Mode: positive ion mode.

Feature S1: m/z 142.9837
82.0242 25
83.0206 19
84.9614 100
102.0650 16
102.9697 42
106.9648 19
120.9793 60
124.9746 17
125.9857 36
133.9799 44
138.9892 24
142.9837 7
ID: Likely inorganic or metal-containing ion. (p = 0.80). tR 1.7 min.

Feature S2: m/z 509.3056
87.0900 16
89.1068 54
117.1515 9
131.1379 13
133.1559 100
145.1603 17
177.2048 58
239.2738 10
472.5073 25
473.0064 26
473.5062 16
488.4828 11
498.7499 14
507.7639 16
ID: Fragments with one fitting formula: 145.1603 C9H21O+, 89.1068 C4H13N2+, 87.0900 C4H11N2+. tR 3.4 min.

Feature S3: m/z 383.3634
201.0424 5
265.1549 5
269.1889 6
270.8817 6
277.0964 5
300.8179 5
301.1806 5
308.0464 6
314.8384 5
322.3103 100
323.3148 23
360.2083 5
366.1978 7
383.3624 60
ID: Tentative composition C23H47N2O2+. (p = 0.58). tR 6.0 min.
Possible structures (probability): CCCCCCCCC=CCCCCCCCC(=O)NCCC[N+](C)(C)[O-] as [M+H]+ (0.38) | CCCCCCCCC=CCCCCCCCC(=O)NCCC[N+](C)(C)O as [M]+ (0.04) | something else (0.58)
Peaks: 383.3624 C23H47N2O2+ (precursor) | 322.3103 C21H40NO+ (C2H7NO lost)

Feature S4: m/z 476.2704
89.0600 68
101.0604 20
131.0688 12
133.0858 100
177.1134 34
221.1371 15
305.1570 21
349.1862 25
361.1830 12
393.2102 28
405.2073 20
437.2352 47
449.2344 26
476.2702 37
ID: Fragments with one fitting formula: 89.0600 C4H9O2+. Commonly read as 89.0600 (polyethylene glycol unit), though other structures fit. tR 3.3 min.

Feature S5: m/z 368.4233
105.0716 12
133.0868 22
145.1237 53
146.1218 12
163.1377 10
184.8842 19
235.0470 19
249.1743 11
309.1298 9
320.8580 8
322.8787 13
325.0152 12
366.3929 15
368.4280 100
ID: Tentative composition C25H54N+. This scan alone may not settle the call. Some main peaks are unassigned, so the spectrum may be mixed. tR 8.7 min.

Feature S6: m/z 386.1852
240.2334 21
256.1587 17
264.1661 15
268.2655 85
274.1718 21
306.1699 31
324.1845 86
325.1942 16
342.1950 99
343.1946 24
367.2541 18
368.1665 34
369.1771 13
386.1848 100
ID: Precursor loses CO2 to 342.1950. tR 5.2 min.

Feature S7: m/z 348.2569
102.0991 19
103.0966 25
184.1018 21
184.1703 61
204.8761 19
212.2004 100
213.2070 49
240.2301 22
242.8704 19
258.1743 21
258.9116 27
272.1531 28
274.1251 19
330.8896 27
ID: Fragments with one fitting formula: 103.0966 C3H11N4+. Candidate ion formulas, none certain: C18H38NO3S+ (41% of fragment height); C21H34NO3+ (37% of fragment height). tR 4.5 min.

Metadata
Species: Homo sapiens
Instrument: maXis
Study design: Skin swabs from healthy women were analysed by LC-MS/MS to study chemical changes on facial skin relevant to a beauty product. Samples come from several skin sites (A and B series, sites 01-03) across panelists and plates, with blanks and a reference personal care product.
Clinical group: healthy
Extract: ethanol-water 1:1
Material: facial skin swab
Method: C18 reverse phase, ESI positive, maXis
Project: Shiseido skin samples
Accession: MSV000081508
